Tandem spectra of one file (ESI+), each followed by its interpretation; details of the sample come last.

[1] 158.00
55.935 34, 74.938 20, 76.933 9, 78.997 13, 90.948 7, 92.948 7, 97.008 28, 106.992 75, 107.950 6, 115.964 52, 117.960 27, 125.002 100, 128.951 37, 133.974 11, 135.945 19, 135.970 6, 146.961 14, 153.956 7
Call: Likely inorganic or metal-containing ion. Confidence 0.80. Retention time: 286 s.

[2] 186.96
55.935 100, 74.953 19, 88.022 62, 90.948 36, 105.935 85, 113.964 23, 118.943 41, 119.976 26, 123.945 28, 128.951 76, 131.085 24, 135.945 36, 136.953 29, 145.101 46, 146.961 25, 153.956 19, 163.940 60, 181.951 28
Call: Likely inorganic or metal-containing ion. Confidence 0.80. Retention time: 287 s.

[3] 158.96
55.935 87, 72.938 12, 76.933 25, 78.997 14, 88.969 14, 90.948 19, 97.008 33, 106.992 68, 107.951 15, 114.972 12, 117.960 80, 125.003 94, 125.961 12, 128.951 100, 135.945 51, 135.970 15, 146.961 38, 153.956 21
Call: Probably not a sample metabolite as such: calcium adduct ion, CaC4H2NO2Na+. Confidence 0.69. Retention time: 287 s.

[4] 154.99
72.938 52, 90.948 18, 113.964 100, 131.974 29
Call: Likely inorganic or metal-containing ion. Confidence 0.80. Retention time: 288 s.

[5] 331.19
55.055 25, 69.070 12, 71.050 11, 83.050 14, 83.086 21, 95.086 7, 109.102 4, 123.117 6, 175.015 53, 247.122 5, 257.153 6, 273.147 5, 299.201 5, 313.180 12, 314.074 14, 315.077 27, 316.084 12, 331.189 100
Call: Low-mass fragments fit 123.117 C9H15+, 109.102 C8H13+, 95.086 C7H11+, 83.086 C6H11+, 83.050 C5H7O+, 71.050 C4H7O+, 69.070 C5H9+. Formula: undetermined. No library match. Retention time: 289 s.

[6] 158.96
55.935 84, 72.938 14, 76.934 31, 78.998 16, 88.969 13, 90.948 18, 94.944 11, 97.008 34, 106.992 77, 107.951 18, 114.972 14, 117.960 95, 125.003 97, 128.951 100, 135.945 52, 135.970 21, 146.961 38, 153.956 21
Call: Probably not a sample metabolite as such: calcium adduct ion, CaC4H2NO2Na+. Confidence 0.69. Retention time: 291 s.

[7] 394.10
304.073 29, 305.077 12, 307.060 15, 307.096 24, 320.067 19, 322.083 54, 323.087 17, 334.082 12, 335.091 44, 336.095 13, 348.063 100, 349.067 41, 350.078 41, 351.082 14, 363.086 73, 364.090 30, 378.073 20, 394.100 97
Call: Ion formula C22H17O7+; adduct and structure open. What was isolated is the M+1 isotope of that ion. Confidence 0.95. Retention time: 292 s.

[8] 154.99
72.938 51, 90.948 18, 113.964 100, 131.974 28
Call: Likely inorganic or metal-containing ion. Confidence 0.80. Retention time: 293 s.

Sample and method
Organism: Euphorbiaceae
Instrument: Q-Exactive Plus
Preparation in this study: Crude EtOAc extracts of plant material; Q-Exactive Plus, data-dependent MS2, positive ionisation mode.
Method: Q-Exactive Plus, ddMS2, positive mode
Material: plant crude extract
Setting: New Caledonia
Extract: ethyl acetate
Title: New Caledonian Euphorbiaceae part1
